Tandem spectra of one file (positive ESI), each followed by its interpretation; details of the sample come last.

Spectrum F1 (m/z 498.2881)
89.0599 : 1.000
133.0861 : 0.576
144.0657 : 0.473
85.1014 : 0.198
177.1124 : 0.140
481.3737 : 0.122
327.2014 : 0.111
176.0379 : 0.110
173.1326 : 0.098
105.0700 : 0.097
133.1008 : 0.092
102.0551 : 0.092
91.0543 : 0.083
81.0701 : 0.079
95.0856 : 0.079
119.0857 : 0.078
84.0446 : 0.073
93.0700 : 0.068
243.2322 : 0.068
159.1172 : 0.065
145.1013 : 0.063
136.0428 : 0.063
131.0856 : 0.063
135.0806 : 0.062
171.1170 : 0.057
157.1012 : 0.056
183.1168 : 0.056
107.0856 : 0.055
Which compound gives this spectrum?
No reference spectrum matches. Formula candidates: C26H44NO6S+, score 0.34. Fragments with one fitting formula: 173.1326 C13H17+, 171.1170 C13H15+, 159.1172 C12H15+, 157.1012 C12H13+, 145.1013 C11H13+, 144.0657 C6H10NO3+, 135.0806 C9H11O+, 133.0861 C6H13O3+, 131.0856 C10H11+, 119.0857 C9H11+, 107.0856 C8H11+, 105.0700 C8H9+, 102.0551 C4H8NO2+, 95.0856 C7H11+, 93.0700 C7H9+, 91.0543 C7H7+, 89.0599 C4H9O2+, 85.1014 C6H13+, 84.0446 C4H6NO+, 81.0701 C6H9+. Often a marker: 133.0861 (polyethylene glycol unit), 89.0599 (polyethylene glycol unit); isomers are possible. Elutes at 10.5 min.

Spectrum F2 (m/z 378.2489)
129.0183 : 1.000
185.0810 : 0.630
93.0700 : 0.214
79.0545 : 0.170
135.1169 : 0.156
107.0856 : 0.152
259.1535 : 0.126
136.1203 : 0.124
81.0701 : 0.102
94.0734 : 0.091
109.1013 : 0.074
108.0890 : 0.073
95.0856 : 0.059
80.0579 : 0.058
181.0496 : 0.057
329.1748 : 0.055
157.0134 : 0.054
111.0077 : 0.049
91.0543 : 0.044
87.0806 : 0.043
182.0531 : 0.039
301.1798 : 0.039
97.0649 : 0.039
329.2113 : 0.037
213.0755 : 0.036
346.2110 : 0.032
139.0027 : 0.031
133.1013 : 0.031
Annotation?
Tentatively Tributyl citrate, CCCCOC(=O)CC(O)(CC(=O)OCCCC)C(=O)OCCCC (C18H32O7, [M+NH4]+). Estimated probability 0.61. Elutes at 10.5 min.
Assigned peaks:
  79.0545 = C6H7+
  81.0701 = C6H9+
  87.0806 = C5H11O+
  91.0543 = C7H7+
  93.0700 = C7H9+
  95.0856 = C7H11+
  107.0856 = C8H11+
  109.1013 = C8H13+
  111.0077 = C5H3O3+
  129.0183 = C5H5O4+
  135.1169 = C10H15+
  157.0134 = C6H5O5+
  181.0496 = C9H9O4+
  185.0810 = C9H13O4+
  259.1535 = C13H23O5+
Ranked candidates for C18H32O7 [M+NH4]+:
  Tributyl citrate, CCCCOC(=O)CC(O)(CC(=O)OCCCC)C(=O)OCCCC (0.61)
  dibutyl 2-(1-butylperoxyethenyl)-2-hydroxybutanedioate, C=C(OOCCCC)C(O)(CC(=O)OCCCC)C(=O)OCCCC (0.11)
  tris(2-methylpropyl) 2-hydroxypropane-1,2,3-tricarboxylate, CC(C)COC(=O)CC(O)(CC(=O)OCC(C)C)C(=O)OCC(C)C (0.08)
  CCCCOC(=O)CC(O)(CC(=O)OCC(C)C)C(=O)OCCCC (0.04)
  CCCCOC(=O)CC(O)(CC(=O)OCC(C)C)C(=O)OCC(C)C (0.04)
  not listed (0.12)

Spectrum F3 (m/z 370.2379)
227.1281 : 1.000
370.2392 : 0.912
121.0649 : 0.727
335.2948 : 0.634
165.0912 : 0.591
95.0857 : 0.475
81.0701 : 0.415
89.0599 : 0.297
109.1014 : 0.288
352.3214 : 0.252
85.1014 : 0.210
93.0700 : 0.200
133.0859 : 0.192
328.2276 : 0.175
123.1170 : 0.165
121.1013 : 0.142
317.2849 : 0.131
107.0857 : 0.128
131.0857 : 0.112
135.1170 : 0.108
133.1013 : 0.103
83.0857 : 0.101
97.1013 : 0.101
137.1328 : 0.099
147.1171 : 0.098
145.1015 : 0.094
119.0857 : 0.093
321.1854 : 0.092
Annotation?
Tentative composition C23H32NO3+. Estimated probability 0.75. Elutes at 10.6 min.
Assigned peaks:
  81.0701 = C6H9+
  83.0857 = C6H11+
  85.1014 = C6H13+
  93.0700 = C7H9+
  95.0857 = C7H11+
  97.1013 = C7H13+
  107.0857 = C8H11+
  109.1014 = C8H13+
  119.0857 = C9H11+
  121.0649 = C8H9O+
  121.1013 = C9H13+
  123.1170 = C9H15+
  131.0857 = C10H11+
  133.1013 = C10H13+
  135.1170 = C10H15+
  137.1328 = C10H17+
  145.1015 = C11H13+
  147.1171 = C11H15+
  165.0912 = C10H13O2+
  321.1854 = C22H25O2+
  328.2276 = C21H30NO2+
  370.2392 = C23H32NO3+ (precursor)

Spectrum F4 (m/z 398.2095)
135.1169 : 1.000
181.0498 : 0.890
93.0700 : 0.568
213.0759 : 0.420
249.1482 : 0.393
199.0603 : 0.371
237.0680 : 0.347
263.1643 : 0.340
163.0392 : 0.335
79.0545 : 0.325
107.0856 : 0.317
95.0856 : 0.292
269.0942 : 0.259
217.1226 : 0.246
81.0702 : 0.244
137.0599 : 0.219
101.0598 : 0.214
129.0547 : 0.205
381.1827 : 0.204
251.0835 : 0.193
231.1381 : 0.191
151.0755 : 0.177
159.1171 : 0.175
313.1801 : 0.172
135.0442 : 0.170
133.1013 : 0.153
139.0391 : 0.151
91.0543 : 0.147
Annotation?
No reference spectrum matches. Formula candidates: C21H33ClNO4+, score 0.19. Neutral losses: NH3 to 381.1827. Fragments with one fitting formula: 159.1171 C12H15+, 151.0755 C9H11O2+, 139.0391 C7H7O3+, 137.0599 C8H9O2+, 135.1169 C10H15+, 133.1013 C10H13+, 129.0547 C6H9O3+, 107.0856 C8H11+, 101.0598 C5H9O2+, 95.0856 C7H11+, 93.0700 C7H9+, 91.0543 C7H7+, 81.0702 C6H9+, 79.0545 C6H7+. Elutes at 10.7 min.

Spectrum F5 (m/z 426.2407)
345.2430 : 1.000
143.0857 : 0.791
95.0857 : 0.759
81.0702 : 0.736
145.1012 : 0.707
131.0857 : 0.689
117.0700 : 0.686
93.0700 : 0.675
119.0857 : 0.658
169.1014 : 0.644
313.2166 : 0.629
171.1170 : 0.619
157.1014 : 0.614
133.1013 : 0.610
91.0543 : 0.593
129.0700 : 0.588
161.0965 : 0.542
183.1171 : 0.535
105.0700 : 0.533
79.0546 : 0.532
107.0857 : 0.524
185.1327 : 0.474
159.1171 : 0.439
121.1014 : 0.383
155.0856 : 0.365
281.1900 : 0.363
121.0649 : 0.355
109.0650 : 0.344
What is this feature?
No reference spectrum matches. Formula candidates: C22H37NO5P+, score 0.82. If C22H37NO5P+: peaks explained: 313.2166 C21H29O2+, 281.1900 C20H25O+, 185.1327 C14H17+, 183.1171 C14H15+, 171.1170 C13H15+, 169.1014 C13H13+, 161.0965 C11H13O+, 159.1171 C12H15+, 157.1014 C12H13+, 155.0856 C12H11+, 145.1012 C11H13+, 143.0857 C11H11+, 133.1013 C10H13+, 131.0857 C10H11+, 129.0700 C10H9+, 121.1014 C9H13+, 121.0649 C8H9O+, 119.0857 C9H11+, 117.0700 C9H9+, 109.0650 C7H9O+, 107.0857 C8H11+, 105.0700 C8H9+, 95.0857 C7H11+, 93.0700 C7H9+, 91.0543 C7H7+, 81.0702 C6H9+, 79.0546 C6H7+. Elutes at 10.7 min.

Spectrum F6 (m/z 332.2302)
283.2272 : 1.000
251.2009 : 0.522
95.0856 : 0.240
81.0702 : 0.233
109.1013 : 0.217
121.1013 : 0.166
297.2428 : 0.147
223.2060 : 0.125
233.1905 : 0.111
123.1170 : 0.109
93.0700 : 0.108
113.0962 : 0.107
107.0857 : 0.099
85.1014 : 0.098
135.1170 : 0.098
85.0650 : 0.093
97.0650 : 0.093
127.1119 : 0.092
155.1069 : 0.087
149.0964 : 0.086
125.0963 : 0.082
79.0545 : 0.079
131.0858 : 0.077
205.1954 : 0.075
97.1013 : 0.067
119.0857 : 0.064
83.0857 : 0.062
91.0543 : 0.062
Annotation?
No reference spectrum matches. Formula: undetermined. Fragments with one fitting formula: 155.1069 C9H15O2+, 149.0964 C10H13O+, 135.1170 C10H15+, 131.0858 C10H11+, 127.1119 C8H15O+, 125.0963 C8H13O+, 123.1170 C9H15+, 121.1013 C9H13+, 119.0857 C9H11+, 113.0962 C7H13O+, 109.1013 C8H13+, 107.0857 C8H11+, 97.1013 C7H13+, 97.0650 C6H9O+, 95.0856 C7H11+, 93.0700 C7H9+, 91.0543 C7H7+, 85.1014 C6H13+, 85.0650 C5H9O+, 83.0857 C6H11+, 81.0702 C6H9+, 79.0545 C6H7+. Elutes at 10.7 min.

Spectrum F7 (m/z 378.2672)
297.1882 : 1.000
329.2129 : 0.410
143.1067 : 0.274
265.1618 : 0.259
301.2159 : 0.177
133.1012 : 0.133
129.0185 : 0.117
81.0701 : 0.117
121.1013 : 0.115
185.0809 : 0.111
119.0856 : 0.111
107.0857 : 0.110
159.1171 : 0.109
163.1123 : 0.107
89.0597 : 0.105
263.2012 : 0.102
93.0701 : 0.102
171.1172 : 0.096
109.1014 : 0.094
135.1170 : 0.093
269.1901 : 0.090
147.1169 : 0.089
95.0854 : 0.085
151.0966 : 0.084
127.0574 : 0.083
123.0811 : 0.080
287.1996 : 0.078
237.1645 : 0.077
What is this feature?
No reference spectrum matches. Formula: undetermined. Fragments with one fitting formula: 171.1172 C13H15+, 163.1123 C11H15O+, 159.1171 C12H15+, 151.0966 C6H15O4+, 147.1169 C11H15+, 143.1067 C8H15O2+, 135.1170 C10H15+, 133.1012 C10H13+, 129.0185 C5H5O4+, 121.1013 C9H13+, 119.0856 C9H11+, 109.1014 C8H13+, 107.0857 C8H11+, 95.0854 C7H11+, 93.0701 C7H9+, 89.0597 C4H9O2+, 81.0701 C6H9+. Elutes at 10.8 min.

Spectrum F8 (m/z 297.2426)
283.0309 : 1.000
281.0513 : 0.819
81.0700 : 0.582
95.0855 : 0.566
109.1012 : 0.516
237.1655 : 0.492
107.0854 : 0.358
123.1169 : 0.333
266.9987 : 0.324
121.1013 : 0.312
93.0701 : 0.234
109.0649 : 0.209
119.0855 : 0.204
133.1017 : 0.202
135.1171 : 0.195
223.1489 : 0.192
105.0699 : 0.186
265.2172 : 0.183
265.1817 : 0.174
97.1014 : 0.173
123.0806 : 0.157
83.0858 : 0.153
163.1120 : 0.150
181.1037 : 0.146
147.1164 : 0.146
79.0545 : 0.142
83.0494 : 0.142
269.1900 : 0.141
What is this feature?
The ion is C18H33O3+. Estimated probability 0.96. Elutes at 10.8 min.
Assigned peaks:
  79.0545 = C6H7+
  81.0700 = C6H9+
  83.0494 = C5H7O+
  83.0858 = C6H11+
  93.0701 = C7H9+
  95.0855 = C7H11+
  97.1014 = C7H13+
  105.0699 = C8H9+
  107.0854 = C8H11+
  109.0649 = C7H9O+
  109.1012 = C8H13+
  119.0855 = C9H11+
  121.1013 = C9H13+
  123.0806 = C8H11O+
  123.1169 = C9H15+
  133.1017 = C10H13+
  135.1171 = C10H15+
  147.1164 = C11H15+
  163.1120 = C11H15O+
  265.2172 = C17H29O2+

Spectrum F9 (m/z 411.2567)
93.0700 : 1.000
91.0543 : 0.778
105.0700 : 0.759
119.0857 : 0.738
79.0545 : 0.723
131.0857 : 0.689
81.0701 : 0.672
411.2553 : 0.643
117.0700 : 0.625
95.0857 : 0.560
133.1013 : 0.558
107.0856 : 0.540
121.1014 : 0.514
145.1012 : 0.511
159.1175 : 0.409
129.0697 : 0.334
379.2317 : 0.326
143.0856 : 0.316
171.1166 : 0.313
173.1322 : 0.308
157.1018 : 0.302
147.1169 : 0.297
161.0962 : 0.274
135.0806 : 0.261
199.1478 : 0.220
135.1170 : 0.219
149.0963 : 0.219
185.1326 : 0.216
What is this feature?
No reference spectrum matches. Formula candidates: C23H39O4S+, score 0.54. If C23H39O4S+: peaks explained: 379.2317 C22H35O3S+, 199.1478 C15H19+, 185.1326 C14H17+, 173.1322 C13H17+, 171.1166 C13H15+, 161.0962 C11H13O+, 159.1175 C12H15+, 157.1018 C12H13+, 149.0963 C10H13O+, 147.1169 C11H15+, 145.1012 C11H13+, 143.0856 C11H11+, 135.1170 C10H15+, 135.0806 C9H11O+, 133.1013 C10H13+, 131.0857 C10H11+, 129.0697 C10H9+, 121.1014 C9H13+, 119.0857 C9H11+, 117.0700 C9H9+, 107.0856 C8H11+, 105.0700 C8H9+, 95.0857 C7H11+, 93.0700 C7H9+, 91.0543 C7H7+, 81.0701 C6H9+, 79.0545 C6H7+. Neutral losses: CH4O to 379.2317. Elutes at 11.1 min.

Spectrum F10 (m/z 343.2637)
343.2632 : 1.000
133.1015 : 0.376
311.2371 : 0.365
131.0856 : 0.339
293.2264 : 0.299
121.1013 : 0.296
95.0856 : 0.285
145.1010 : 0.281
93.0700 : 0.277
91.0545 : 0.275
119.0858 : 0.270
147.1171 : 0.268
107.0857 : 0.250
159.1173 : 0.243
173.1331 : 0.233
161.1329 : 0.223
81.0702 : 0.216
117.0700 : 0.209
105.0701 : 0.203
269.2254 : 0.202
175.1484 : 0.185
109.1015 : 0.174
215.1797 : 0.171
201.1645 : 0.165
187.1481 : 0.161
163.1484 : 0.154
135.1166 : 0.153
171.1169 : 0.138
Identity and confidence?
A weak lead: FA 22:6 methyl ester, C23H34O2, [M+H]+. Estimated probability 0.50. Elutes at 11.3 min.
Assigned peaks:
  81.0702 = C6H9+
  91.0545 = C7H7+
  93.0700 = C7H9+
  95.0856 = C7H11+
  105.0701 = C8H9+
  107.0857 = C8H11+
  109.1015 = C8H13+
  117.0700 = C9H9+
  119.0858 = C9H11+
  121.1013 = C9H13+
  131.0856 = C10H11+
  133.1015 = C10H13+
  135.1166 = C10H15+
  145.1010 = C11H13+
  147.1171 = C11H15+
  159.1173 = C12H15+
  161.1329 = C12H17+
  163.1484 = C12H19+
  171.1169 = C13H15+
  173.1331 = C13H17+
  175.1484 = C13H19+
  187.1481 = C14H19+
  201.1645 = C15H21+
  215.1797 = C16H23+
  293.2264 = C22H29+
  311.2371 = C22H31O+
  343.2632 = C23H35O2+ (precursor)

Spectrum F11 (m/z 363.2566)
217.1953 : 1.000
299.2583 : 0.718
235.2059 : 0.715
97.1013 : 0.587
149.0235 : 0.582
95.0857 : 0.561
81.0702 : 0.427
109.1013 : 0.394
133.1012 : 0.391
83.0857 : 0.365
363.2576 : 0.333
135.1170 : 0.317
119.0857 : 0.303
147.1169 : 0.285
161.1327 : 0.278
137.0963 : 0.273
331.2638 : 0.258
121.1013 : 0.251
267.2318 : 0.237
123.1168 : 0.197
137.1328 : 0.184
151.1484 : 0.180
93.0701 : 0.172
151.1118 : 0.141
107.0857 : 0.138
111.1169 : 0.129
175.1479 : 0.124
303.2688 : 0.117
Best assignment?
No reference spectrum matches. Formula candidates: C19H39O4S+, score 0.44. Fragments with one fitting formula: 161.1327 C12H17+, 151.1484 C11H19+, 151.1118 C10H15O+, 147.1169 C11H15+, 137.1328 C10H17+, 137.0963 C9H13O+, 135.1170 C10H15+, 133.1012 C10H13+, 123.1168 C9H15+, 121.1013 C9H13+, 119.0857 C9H11+, 111.1169 C8H15+, 109.1013 C8H13+, 107.0857 C8H11+, 97.1013 C7H13+, 95.0857 C7H11+, 93.0701 C7H9+, 83.0857 C6H11+, 81.0702 C6H9+. Elutes at 11.3 min.

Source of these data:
Source given for the study: Ocean Environmental Samples
Mass spectrometer: Q Exactive
Setting: ocean, CCE P2107 cruise
Method: Q Exactive
Dataset: 220420 CCEP2107JA EnvMetabOrbi
